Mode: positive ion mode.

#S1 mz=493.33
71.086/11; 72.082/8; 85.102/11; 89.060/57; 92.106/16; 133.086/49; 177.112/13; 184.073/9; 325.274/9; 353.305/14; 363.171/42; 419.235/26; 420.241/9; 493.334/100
Small ions: 89.060 C4H9O2+, 85.102 C6H13+, 72.082 C4H10N+, 71.086 C5H11+. RT 19.0 min.

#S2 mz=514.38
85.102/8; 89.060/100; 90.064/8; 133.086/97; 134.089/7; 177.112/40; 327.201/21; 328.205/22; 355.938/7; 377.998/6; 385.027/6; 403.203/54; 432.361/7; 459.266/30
Small ions: 89.060 C4H9O2+, 85.102 C6H13+. RT 19.0 min.

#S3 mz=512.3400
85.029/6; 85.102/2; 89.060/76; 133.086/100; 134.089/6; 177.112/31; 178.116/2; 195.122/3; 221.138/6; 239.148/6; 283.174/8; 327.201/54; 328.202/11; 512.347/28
Small ions: 89.060 C4H9O2+, 85.029 C4H5O2+. RT 19.0 min.

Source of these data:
Species: Theonella swinhoei
Instrument: Q Exactive
Study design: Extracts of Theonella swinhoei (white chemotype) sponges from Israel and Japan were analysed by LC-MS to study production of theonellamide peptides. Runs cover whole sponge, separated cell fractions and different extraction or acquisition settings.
Preparation in this study: Sponge extracts analysed by LC-MS on a Q Exactive; extraction phases and collision energy settings varied between runs.
Data set: Theonella swinhoei (white chemotype)
